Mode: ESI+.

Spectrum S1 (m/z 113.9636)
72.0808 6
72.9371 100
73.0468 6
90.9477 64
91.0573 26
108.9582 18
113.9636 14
Reads as iron adduct ion (FeC2H4NO+). Confidence 0.97. tR 23 s.

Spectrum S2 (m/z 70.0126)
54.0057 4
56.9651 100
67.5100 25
Reads as inorganic or metal-containing ion. This scan alone may not settle the call. Confidence 0.78. tR 28 s.

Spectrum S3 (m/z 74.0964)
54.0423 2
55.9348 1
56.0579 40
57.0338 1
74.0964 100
The ion is C4H12N+. tR 18 s.

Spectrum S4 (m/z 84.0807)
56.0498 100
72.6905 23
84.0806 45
The ion is C5H10N+. Another ion of the same compound would help confirm this. Confidence 0.98. tR 15 s.
Peaks:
56.0498: C3H6N+ loss of C2H4
84.0806: C5H10N+ (precursor)

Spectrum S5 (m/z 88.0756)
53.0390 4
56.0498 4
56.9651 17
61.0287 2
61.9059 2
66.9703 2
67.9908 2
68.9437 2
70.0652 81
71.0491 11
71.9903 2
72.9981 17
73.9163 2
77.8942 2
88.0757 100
Ion formula probably C4H10NO+. Another ion of the same compound would help confirm this. Confidence 0.85. tR 35 s.
Peaks:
53.0390: C4H5+ loss of H2O + NH3
56.0498: C3H6N+ loss of CH4O
70.0652: C4H8N+ loss of H2O
71.0491: C4H7O+ loss of NH3
88.0757: C4H10NO+ (precursor)

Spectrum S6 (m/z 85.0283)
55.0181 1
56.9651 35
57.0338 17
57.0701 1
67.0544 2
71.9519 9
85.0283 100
Ion C4H5O2+, likely [M+H]+ of C4H4O2; structure open. tR 32 s.

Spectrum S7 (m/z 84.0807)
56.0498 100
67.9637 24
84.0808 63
The ion is C5H10N+. This scan alone may not settle the call. Confidence 0.98. tR 36 s.
Peaks:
56.0498: C3H6N+ loss of C2H4
84.0808: C5H10N+ (precursor)

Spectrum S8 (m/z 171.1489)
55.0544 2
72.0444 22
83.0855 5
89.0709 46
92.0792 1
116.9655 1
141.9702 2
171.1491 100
Ion C9H19N2O+, likely [M+H]+ of C9H18N2O; structure open. Confidence 0.90. tR 37 s.
Structure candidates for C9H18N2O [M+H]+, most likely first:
3-Cyclohexyl-1,1-dimethylurea, CN(C)C(=O)NC1CCCCC1, p=28%
something else, p=72%
Peaks:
72.0444: C3H6NO+ loss of C6H13N
83.0855: C6H11+ loss of C3H8N2O
89.0709: C3H9N2O+ loss of C6H10
171.1491: C9H19N2O+ (precursor)

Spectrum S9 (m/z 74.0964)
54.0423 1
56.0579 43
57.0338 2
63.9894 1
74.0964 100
The ion is C4H12N+. tR 25 s.

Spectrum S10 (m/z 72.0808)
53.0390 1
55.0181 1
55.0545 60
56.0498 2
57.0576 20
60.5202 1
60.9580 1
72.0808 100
Ion C4H10N+, likely [M+H]+ of C4H9N; structure open. Confidence 0.92. tR 27 s.
Structure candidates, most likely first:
Pyrrolidine, C1CCNC1 as [M+H]+, p=25%
1-amino-2-methylpropan-2-ol, CC(C)(O)CN as [M+H-H2O]+, p=5%
something else, p=70%
Peaks:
55.0545: C4H7+ loss of NH3
72.0808: C4H10N+ (precursor)

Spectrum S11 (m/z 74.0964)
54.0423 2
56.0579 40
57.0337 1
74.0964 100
The ion is C4H12N+. tR 32 s.

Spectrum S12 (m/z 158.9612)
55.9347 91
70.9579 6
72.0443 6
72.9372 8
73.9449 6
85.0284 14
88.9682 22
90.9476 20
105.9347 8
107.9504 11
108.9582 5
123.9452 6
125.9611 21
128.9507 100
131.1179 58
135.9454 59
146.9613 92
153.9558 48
Reads as inorganic or metal-containing ion. Confidence 0.80. tR 15 s.

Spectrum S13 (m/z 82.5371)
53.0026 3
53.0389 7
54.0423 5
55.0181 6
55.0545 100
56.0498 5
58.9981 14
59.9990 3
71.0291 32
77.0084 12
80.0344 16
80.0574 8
Formula: undetermined. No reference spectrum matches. tR 33 s.

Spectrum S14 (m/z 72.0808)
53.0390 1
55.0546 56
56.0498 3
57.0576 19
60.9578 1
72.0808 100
Ion C4H10N+, likely [M+H]+ of C4H9N; structure open. Confidence 0.92. tR 20 s.
Structure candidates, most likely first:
Pyrrolidine, C1CCNC1 as [M+H]+, p=25%
1-amino-2-methylpropan-2-ol, CC(C)(O)CN as [M+H-H2O]+, p=5%
something else, p=70%
Peaks:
55.0546: C4H7+ loss of NH3
56.0498: C3H6N+ loss of CH4
72.0808: C4H10N+ (precursor)

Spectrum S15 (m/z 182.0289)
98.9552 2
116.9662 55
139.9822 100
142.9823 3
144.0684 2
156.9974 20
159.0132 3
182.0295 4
Reads as inorganic or metal-containing ion. Confidence 0.80. tR 30 s.

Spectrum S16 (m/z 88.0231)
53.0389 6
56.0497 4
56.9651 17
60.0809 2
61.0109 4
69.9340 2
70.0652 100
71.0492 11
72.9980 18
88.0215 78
Formula: undetermined. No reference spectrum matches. tR 17 s.

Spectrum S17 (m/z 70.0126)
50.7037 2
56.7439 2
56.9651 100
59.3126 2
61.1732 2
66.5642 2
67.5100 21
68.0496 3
Reads as inorganic or metal-containing ion. This scan alone may not settle the call. Confidence 0.78. tR 21 s.

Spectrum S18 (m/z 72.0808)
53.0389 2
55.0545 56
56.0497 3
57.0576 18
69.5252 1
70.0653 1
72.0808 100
The ion is C4H10N+. Confidence 1.00. tR 34 s.
Peaks:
55.0545: C4H7+ loss of NH3
56.0497: C3H6N+ loss of CH4
72.0808: C4H10N+ (precursor)

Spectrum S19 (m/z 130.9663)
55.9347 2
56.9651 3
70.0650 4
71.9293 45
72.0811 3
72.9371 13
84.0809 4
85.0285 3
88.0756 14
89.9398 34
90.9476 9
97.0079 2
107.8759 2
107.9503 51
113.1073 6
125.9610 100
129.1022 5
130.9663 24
Reads as inorganic or metal-containing ion. Confidence 0.80. tR 25 s.

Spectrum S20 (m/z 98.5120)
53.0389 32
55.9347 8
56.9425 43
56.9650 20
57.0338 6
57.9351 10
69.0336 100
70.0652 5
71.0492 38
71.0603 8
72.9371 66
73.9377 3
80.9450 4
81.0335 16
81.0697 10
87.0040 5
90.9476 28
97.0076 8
Formula: undetermined. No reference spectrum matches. tR 26 s.

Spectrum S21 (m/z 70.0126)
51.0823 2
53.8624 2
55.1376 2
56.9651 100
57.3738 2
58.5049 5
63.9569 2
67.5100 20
Reads as inorganic or metal-containing ion. This scan alone may not settle the call. Confidence 0.78. tR 35 s.

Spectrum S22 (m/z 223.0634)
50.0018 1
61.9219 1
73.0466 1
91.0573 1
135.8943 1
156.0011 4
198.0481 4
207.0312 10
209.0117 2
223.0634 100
Reads as siloxane background ion. Confidence 0.95. tR 29 s.

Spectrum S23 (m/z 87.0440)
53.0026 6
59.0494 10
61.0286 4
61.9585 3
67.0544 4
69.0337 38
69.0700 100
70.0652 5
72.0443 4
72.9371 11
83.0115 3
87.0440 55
The ion is C4H7O2+. This scan alone may not settle the call. tR 34 s.

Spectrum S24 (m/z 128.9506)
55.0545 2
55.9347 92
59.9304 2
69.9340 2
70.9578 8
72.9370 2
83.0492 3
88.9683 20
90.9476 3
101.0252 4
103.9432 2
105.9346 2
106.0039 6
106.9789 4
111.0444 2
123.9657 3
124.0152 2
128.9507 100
Reads as inorganic or metal-containing ion. Confidence 0.80. tR 27 s.

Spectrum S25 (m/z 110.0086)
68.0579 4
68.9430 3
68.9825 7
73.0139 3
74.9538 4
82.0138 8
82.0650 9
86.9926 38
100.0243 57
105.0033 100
Reads as magnesium adduct ion (MgC3H4NO2+). Confidence 0.96. tR 29 s.

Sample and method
Sample origin: Homo sapiens
Method: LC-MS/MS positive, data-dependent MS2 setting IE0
Material: serum
Study: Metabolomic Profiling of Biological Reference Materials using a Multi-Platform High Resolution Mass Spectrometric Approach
